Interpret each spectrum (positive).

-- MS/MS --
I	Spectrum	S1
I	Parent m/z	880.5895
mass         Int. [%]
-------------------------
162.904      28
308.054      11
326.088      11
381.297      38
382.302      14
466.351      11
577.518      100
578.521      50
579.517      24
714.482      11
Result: Tentative composition C45H87NO13P+. Eluted at 9.2 min.
Peak formulas, by exact mass: m/z 577.518 C37H69O4+; m/z 466.351 C27H48NO5+; m/z 381.297 C23H41O4+; m/z 326.088 C14H16NO8+

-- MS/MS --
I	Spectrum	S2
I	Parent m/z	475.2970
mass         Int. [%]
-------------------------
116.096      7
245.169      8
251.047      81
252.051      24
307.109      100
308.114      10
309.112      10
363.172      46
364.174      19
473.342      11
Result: Tentative composition C28H44O4P+. A better scan would help confirm this. Eluted at 8.4 min.
Peak formulas, by exact mass: m/z 363.172 C20H28O4P+; m/z 307.109 C16H20O4P+
Ranked candidates for C28H43O4P [M+H]+: CC(C)(C)CC(C)(C)c1ccc(OP(=O)(O)Oc2ccc(C(C)(C)CC(C)(C)C)cc2)cc1 (0.21); bis(4-tert-butylphenyl) 2-ethylhexyl phosphate, CCCCC(CC)COP(=O)(Oc1ccc(C(C)(C)C)cc1)Oc1ccc(C(C)(C)C)cc1 (0.07); bis(2,4-ditert-butylphenyl) hydrogen phosphate, CC(C)(C)c1ccc(OP(=O)(O)Oc2ccc(C(C)(C)C)cc2C(C)(C)C)c(C(C)(C)C)c1 (0.06); bis(4-octylphenyl) hydrogen phosphate, CCCCCCCCc1ccc(OP(=O)(O)Oc2ccc(CCCCCCCC)cc2)cc1 (0.04); 2-hexyldecyl diphenyl phosphate, CCCCCCCCC(CCCCCC)COP(=O)(Oc1ccccc1)Oc1ccccc1 (0.03); other (0.59)

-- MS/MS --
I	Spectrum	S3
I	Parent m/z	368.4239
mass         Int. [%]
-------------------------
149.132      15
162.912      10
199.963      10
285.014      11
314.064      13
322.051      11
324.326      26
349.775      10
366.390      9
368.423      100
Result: Tentative composition C25H54N+. A better scan would help confirm this. Eluted at 10.2 min.

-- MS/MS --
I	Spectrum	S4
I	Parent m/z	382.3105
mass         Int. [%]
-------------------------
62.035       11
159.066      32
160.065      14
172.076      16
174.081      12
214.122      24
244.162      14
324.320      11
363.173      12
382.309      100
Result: Tentative composition C26H40NO+. Eluted at 8.9 min.

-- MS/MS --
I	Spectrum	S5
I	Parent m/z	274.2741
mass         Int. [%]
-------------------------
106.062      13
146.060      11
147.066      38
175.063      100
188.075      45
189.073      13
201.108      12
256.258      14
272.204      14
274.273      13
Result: Tentative composition C16H36NO2+. Some main peaks are unassigned, so the spectrum may be mixed. Eluted at 11.4 min.

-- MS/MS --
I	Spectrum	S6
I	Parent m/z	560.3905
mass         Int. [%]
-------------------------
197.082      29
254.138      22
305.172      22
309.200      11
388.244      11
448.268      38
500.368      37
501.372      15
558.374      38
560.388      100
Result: Likely formula C31H55NO6 ([M+Na]+, ion C31H55NNaO6+). A better scan would help confirm this. Eluted at 9.7 min.
Peak formulas, by exact mass: m/z 560.388 precursor; m/z 500.368 C29H51NNaO4+ (C2H4O2 lost); m/z 448.268 C23H39NNaO6+; m/z 388.244 C21H35NNaO4+; m/z 254.138 C13H20NO4+; m/z 197.082 C10H13O4+

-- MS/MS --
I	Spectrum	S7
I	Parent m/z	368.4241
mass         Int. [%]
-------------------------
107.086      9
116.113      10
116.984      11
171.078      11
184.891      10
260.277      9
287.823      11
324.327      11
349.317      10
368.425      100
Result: The ion is C25H54N+. A better scan would help confirm this. Eluted at 10.7 min.

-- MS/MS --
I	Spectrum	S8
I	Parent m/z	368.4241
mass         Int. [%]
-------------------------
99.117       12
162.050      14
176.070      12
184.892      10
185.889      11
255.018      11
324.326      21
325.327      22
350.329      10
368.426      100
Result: Tentative composition C25H54N+. A better scan would help confirm this. Some main peaks are unassigned, so the spectrum may be mixed. Eluted at 12.2 min.

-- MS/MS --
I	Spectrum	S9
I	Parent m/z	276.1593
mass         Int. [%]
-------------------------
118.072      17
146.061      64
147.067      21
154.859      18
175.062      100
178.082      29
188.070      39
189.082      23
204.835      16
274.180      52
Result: Likely formula C16H21NO3 ([M+H]+, ion C16H22NO3+). Some main peaks are unassigned, so the spectrum may be mixed. Eluted at 9.9 min.

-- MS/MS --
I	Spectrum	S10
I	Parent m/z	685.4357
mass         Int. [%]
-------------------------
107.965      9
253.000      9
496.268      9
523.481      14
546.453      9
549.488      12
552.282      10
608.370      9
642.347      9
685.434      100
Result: Tentative composition C42H63NaO4P+. This ion alone may not settle the call. Eluted at 8.9 min.

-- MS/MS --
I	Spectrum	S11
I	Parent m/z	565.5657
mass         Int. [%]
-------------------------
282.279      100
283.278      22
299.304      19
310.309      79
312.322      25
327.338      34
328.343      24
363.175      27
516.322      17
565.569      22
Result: Tentative composition C36H73N2O2+. Some main peaks are unassigned, so the spectrum may be mixed. Eluted at 10.4 min.

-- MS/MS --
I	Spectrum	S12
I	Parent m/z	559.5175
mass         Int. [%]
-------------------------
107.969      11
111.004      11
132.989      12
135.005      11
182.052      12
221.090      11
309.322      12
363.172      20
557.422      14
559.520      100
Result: Tentative composition C34H68N2NaO2+. This ion alone may not settle the call. Eluted at 10.4 min.

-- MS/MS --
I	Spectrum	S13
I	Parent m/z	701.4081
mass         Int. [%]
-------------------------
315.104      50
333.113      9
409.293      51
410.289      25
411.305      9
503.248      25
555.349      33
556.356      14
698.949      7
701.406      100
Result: Tentatively CCCCCCCCCC(CC(=O)O)OC(=O)CC(CCCCCCC)OC1OC(C)C(O)C(O)C1OC1OC(C)C(O)C(O)C1O or a related isomer (C34H62O13, [M+Na]+). Likely class: Fatty Acyls. Eluted at 7.6 min.
Peak formulas, by exact mass: m/z 701.406 precursor; m/z 555.349 C28H52NaO9+; m/z 411.305 C22H44NaO5+
Ranked candidates for C34H62O13 [M+Na]+: CCCCCCCCCC(CC(=O)O)OC(=O)CC(CCCCCCC)OC1OC(C)C(O)C(O)C1OC1OC(C)C(O)C(O)C1O (0.38); other (0.62)

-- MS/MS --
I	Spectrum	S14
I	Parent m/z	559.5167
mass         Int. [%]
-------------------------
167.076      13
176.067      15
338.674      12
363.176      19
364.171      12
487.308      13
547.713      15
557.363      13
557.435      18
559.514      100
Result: Tentative composition C34H68N2NaO2+. This ion alone may not settle the call. Eluted at 10.4 min.

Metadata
Study organism: Homo sapiens
MS platform: maXis
Preparation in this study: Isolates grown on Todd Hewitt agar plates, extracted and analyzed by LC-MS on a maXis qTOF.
Material: clinical isolate from cystic fibrosis patient
Medium: Todd Hewitt agar
Project: CF Strains Todd Hewitt Agar
Repository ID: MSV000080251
